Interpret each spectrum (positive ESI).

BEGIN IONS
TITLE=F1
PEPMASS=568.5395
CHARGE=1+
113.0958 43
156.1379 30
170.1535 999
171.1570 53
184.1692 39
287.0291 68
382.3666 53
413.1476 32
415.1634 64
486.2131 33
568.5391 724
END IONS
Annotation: Ion formula probably C34H70N3O3+. Another ion of the same compound would help confirm this. Observed at 518 s.
Assigned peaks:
113.0958 C7H13O+
170.1535 C10H20NO+
382.3666 C24H48NO2+
568.5391 precursor

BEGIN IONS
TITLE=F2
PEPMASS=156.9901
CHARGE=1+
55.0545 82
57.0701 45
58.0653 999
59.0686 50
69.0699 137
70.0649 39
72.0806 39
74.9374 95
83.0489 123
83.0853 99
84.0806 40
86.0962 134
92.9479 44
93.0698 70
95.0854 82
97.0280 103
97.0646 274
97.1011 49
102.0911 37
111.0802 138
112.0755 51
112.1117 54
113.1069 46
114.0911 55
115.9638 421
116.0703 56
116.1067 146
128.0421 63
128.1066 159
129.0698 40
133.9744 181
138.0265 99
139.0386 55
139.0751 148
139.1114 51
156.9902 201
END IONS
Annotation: Formula: undetermined. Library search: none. Observed at 518 s.

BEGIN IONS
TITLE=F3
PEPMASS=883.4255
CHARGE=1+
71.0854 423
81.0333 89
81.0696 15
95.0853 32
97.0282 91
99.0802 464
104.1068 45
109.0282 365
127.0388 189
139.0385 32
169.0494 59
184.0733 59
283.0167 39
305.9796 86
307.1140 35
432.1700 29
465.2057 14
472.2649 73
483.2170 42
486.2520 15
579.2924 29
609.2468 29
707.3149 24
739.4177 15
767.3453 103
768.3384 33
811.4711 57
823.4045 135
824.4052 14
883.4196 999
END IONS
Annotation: Neutral losses: C2H4O2 to 823.4045. Fragments with one fitting formula: 169.0494 C8H9O4+, 139.0385 C7H7O3+, 127.0388 C6H7O3+, 109.0282 C6H5O2+, 104.1068 C5H14NO+, 99.0802 C6H11O+, 97.0282 C5H5O2+, 95.0853 C7H11+, 81.0333 C5H5O+, 71.0854 C5H11+. Formula: undetermined. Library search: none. Observed at 518 s.

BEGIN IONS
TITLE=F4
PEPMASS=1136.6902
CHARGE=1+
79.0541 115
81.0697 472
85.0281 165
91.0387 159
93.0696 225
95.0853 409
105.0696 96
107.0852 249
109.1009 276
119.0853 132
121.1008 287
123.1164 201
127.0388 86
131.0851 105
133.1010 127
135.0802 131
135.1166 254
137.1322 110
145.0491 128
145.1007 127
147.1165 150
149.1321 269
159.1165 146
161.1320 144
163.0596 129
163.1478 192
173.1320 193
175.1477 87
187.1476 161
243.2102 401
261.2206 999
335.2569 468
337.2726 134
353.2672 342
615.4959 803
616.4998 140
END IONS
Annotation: Ion formula probably C59H94N9O13+. Another ion of the same compound would help confirm this. Observed at 518 s.
Assigned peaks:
79.0541 C6H7+
81.0697 C6H9+
85.0281 C4H5O2+
91.0387 C3H7O3+
93.0696 C7H9+
95.0853 C7H11+
105.0696 C8H9+
107.0852 C8H11+
109.1009 C8H13+
119.0853 C9H11+
121.1008 C9H13+
123.1164 C9H15+
127.0388 C6H7O3+
131.0851 C10H11+
133.1010 C10H13+
135.0802 C9H11O+
135.1166 C10H15+
137.1322 C10H17+
145.0491 C6H9O4+
145.1007 C11H13+
147.1165 C11H15+
149.1321 C11H17+
159.1165 C12H15+
161.1320 C12H17+
163.0596 C6H11O5+
163.1478 C12H19+
173.1320 C13H17+
175.1477 C13H19+
187.1476 C14H19+
243.2102 C18H27+
261.2206 C18H29O+
335.2569 C21H35O3+
337.2726 C21H37O3+
353.2672 C21H37O4+

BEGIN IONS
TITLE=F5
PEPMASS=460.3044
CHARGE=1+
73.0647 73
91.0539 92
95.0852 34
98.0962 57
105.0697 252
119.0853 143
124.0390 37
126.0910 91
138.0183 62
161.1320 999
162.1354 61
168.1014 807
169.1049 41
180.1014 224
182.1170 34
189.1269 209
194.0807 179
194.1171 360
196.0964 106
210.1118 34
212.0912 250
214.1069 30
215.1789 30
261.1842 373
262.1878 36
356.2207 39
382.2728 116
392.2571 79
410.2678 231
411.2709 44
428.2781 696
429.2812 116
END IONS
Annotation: C27H42NO5+; most likely C27H41NO5 as [M+H]+. No structure assigned. Observed at 519 s.
Assigned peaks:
73.0647 C4H9O+
91.0539 C7H7+
98.0962 C6H12N+
105.0697 C8H9+
119.0853 C9H11+
126.0910 C7H12NO+
138.0183 C6H4NO3+
161.1320 C12H17+
168.1014 C9H14NO2+
180.1014 C10H14NO2+
189.1269 C13H17O+
194.0807 C10H12NO3+
194.1171 C11H16NO2+
196.0964 C10H14NO3+
212.0912 C10H14NO4+
261.1842 C17H25O2+
382.2728 C25H36NO2+ (C2H6O3 lost)
392.2571 C26H34NO2+ (CH8O3 lost)
410.2678 C26H36NO3+ (CH6O2 lost)
428.2781 C26H38NO4+ (CH4O lost)

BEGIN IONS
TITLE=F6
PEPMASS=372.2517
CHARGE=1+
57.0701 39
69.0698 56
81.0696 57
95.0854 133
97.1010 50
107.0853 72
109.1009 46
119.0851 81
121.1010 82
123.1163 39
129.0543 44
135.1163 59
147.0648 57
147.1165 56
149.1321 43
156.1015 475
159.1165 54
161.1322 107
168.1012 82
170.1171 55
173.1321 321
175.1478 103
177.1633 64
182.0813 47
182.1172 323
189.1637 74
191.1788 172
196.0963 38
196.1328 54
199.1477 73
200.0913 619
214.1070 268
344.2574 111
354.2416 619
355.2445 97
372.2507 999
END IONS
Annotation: C23H34NO3+; most likely C23H33NO3 as [M+H]+. No structure assigned. A better scan would help confirm this. Observed at 521 s.
Assigned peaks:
57.0701 C4H9+
69.0698 C5H9+
81.0696 C6H9+
95.0854 C7H11+
97.1010 C7H13+
107.0853 C8H11+
109.1009 C8H13+
119.0851 C9H11+
121.1010 C9H13+
123.1163 C9H15+
129.0543 C6H9O3+
135.1163 C10H15+
147.1165 C11H15+
149.1321 C11H17+
156.1015 C8H14NO2+
159.1165 C12H15+
161.1322 C12H17+
168.1012 C9H14NO2+
170.1171 C9H16NO2+
173.1321 C13H17+
175.1478 C13H19+
177.1633 C13H21+
182.0813 C9H12NO3+
182.1172 C10H16NO2+
189.1637 C14H21+
191.1788 C14H23+
196.0963 C10H14NO3+
196.1328 C11H18NO2+
199.1477 C15H19+
344.2574 C22H34NO2+ (CO lost)
354.2416 C23H32NO2+ (H2O lost)
372.2507 precursor

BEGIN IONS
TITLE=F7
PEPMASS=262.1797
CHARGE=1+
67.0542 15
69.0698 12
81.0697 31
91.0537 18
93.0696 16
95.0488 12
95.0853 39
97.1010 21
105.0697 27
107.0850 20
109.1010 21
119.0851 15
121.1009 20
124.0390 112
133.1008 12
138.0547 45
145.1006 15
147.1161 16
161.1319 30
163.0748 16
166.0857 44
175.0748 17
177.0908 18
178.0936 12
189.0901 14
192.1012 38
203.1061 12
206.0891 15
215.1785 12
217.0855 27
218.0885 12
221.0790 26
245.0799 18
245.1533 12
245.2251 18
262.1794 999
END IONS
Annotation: C16H24NO2+; most likely C16H23NO2 as [M+H]+. No structure assigned. Observed at 521 s.
Candidates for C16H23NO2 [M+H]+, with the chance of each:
deoxy-PF1140, CC1CC(C)C2c3c(ccnc3O)OC(C)C2(C)C1: 5%
C=CC1(C)CC(C)CC(C)C1c1c(O)cc[nH]c1=O: 5%
CCC1CC(CC)C2C3CC(c4c(O)[nH]c(O)c43)C12: 3%
none of these: 87%
Assigned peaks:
67.0542 C5H7+
69.0698 C5H9+
81.0697 C6H9+
91.0537 C7H7+
93.0696 C7H9+
95.0488 C6H7O+
95.0853 C7H11+
97.1010 C7H13+
105.0697 C8H9+
107.0850 C8H11+
109.1010 C8H13+
119.0851 C9H11+
121.1009 C9H13+
124.0390 C6H6NO2+
133.1008 C10H13+
138.0547 C7H8NO2+
145.1006 C11H13+
147.1161 C11H15+
161.1319 C12H17+
163.0748 C10H11O2+ (C6H13N lost)
166.0857 C9H12NO2+ (C7H12 lost)
175.0748 C11H11O2+ (C5H13N lost)
177.0908 C11H13O2+ (C5H11N lost)
189.0901 C12H13O2+ (C4H11N lost)
192.1012 C11H14NO2+ (C5H10 lost)
203.1061 C13H15O2+ (C3H9N lost)
245.1533 C16H21O2+ (NH3 lost)
262.1794 precursor

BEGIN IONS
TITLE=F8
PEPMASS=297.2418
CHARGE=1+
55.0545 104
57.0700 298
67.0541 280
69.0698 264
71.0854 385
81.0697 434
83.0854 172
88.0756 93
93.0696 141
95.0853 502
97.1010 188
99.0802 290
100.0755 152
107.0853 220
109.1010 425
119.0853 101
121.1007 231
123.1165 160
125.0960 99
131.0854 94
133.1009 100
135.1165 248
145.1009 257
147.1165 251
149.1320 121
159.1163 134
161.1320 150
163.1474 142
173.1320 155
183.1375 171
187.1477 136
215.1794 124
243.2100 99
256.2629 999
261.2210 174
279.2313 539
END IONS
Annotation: The ion is C18H33O3+. Observed at 521 s.
Assigned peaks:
55.0545 C4H7+
57.0700 C4H9+
67.0541 C5H7+
69.0698 C5H9+
71.0854 C5H11+
81.0697 C6H9+
83.0854 C6H11+
93.0696 C7H9+
95.0853 C7H11+
97.1010 C7H13+
99.0802 C6H11O+
107.0853 C8H11+
109.1010 C8H13+
119.0853 C9H11+
121.1007 C9H13+
123.1165 C9H15+
125.0960 C8H13O+
131.0854 C10H11+
133.1009 C10H13+
135.1165 C10H15+
145.1009 C11H13+
147.1165 C11H15+
149.1320 C11H17+
159.1163 C12H15+
161.1320 C12H17+
163.1474 C12H19+
183.1375 C11H19O2+
215.1794 C16H23+ (C2H10O3 lost)
243.2100 C18H27+ (3 H2O lost)
261.2210 C18H29O+ (2 H2O lost)
279.2313 C18H31O2+ (H2O lost)

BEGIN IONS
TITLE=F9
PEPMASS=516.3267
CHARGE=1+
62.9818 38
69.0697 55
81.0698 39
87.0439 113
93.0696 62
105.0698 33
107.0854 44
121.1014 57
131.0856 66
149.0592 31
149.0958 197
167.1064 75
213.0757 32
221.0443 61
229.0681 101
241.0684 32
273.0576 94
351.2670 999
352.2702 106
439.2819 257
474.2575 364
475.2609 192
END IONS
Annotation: Fragments with one fitting formula: 149.0958 C10H13O+, 131.0856 C10H11+, 121.1014 C9H13+, 93.0696 C7H9+, 87.0439 C4H7O2+, 69.0697 C5H9+. Formula: undetermined. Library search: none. Observed at 522 s.

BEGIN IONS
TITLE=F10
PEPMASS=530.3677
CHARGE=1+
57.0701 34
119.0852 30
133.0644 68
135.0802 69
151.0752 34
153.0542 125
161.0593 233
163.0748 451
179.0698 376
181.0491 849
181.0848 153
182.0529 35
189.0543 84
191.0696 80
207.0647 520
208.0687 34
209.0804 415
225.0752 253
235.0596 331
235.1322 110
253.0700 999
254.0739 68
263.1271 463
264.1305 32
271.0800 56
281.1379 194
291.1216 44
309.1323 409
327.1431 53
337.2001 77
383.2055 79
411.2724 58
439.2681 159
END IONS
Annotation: C28H52NO8+; most likely C28H48O8 as [M+NH4]+. No structure assigned. Observed at 524 s.
Assigned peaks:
133.0644 C9H9O+
135.0802 C9H11O+
153.0542 C8H9O3+
161.0593 C10H9O2+
163.0748 C10H11O2+
179.0698 C10H11O3+
181.0491 C9H9O4+
181.0848 C10H13O3+
189.0543 C11H9O3+
191.0696 C11H11O3+
207.0647 C11H11O4+
209.0804 C11H13O4+
225.0752 C11H13O5+
235.0596 C12H11O5+
235.1322 C14H19O3+
253.0700 C12H13O6+
263.1271 C15H19O4+
271.0800 C12H15O7+
281.1379 C15H21O5+
291.1216 C16H19O5+
411.2724 C23H39O6+

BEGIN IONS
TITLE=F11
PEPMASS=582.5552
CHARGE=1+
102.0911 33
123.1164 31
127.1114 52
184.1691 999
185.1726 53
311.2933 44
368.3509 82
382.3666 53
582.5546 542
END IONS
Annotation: Ion formula probably C35H72N3O3+. A better scan would help confirm this. Observed at 527 s.
Assigned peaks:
127.1114 C8H15O+
184.1691 C11H22NO+
311.2933 C20H39O2+
368.3509 C23H46NO2+
382.3666 C24H48NO2+
582.5546 precursor

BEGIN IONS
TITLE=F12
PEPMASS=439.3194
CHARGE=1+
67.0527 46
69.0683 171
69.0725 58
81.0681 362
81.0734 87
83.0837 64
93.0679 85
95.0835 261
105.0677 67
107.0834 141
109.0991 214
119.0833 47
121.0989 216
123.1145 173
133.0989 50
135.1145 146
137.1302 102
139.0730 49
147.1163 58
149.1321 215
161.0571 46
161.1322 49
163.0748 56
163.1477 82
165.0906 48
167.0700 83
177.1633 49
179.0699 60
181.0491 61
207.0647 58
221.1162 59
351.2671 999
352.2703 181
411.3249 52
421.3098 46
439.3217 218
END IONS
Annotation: The ion is C29H43O3+. A better scan would help confirm this. Some main peaks are unassigned, so the spectrum may be mixed. Observed at 527 s.

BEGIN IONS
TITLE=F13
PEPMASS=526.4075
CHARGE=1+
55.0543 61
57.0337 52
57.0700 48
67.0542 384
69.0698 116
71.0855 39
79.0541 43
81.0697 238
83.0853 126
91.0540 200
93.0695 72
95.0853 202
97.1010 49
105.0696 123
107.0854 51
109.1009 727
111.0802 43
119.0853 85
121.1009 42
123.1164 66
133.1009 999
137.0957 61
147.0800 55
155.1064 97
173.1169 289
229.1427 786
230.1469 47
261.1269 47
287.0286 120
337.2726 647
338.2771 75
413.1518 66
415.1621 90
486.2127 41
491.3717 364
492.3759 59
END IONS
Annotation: Ion formula probably C30H56NO6+. Observed at 529 s.
Assigned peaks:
55.0543 C4H7+
57.0337 C3H5O+
57.0700 C4H9+
67.0542 C5H7+
69.0698 C5H9+
79.0541 C6H7+
81.0697 C6H9+
83.0853 C6H11+
91.0540 C7H7+
93.0695 C7H9+
95.0853 C7H11+
97.1010 C7H13+
105.0696 C8H9+
107.0854 C8H11+
109.1009 C8H13+
111.0802 C7H11O+
119.0853 C9H11+
121.1009 C9H13+
123.1164 C9H15+
133.1009 C10H13+
137.0957 C9H13O+
147.0800 C10H11O+
155.1064 C9H15O2+
173.1169 C9H17O3+
229.1427 C12H21O4+
337.2726 C21H37O3+
491.3717 C30H51O5+ (H2O + NH3 lost)

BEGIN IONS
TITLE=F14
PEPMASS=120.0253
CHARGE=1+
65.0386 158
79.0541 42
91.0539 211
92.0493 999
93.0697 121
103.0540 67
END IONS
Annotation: Formula: undetermined. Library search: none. Observed at 529 s.

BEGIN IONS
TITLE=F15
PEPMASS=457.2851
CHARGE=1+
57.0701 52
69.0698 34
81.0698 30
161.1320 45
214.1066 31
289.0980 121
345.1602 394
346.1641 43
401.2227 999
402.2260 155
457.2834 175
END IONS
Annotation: Ion formula probably C28H42O3P+. Observed at 530 s.
Candidates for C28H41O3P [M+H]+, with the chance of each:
CC(C)(C)c1cc(C(C)(C)C)c2op(O)oc3c(C(C)(C)C)cc(C(C)(C)C)cc3c2c1: 27%
none of these: 73%
Assigned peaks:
57.0701 C4H9+
161.1320 C12H17+
289.0980 C16H18O3P+
345.1602 C20H26O3P+
401.2227 C24H34O3P+ (C4H8 lost)
457.2834 precursor

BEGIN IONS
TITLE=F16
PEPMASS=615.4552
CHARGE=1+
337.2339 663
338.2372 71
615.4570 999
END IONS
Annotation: Ion formula probably C36H64NaO6+. A better scan would help confirm this. Observed at 532 s.
Assigned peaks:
337.2339 C18H34NaO4+
615.4570 precursor

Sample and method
Organism: Alternaria
Acquired on: Q Exactive
Preparation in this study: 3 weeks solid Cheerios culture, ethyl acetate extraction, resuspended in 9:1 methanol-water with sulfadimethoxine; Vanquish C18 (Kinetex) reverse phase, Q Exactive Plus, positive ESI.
Sample: material: fungal culture extract; extract: ethyl acetate; time: 3 weeks; method: C18 reverse phase, positive ESI, Q Exactive
Data set: Chemical and Genetic Fungal Diversity
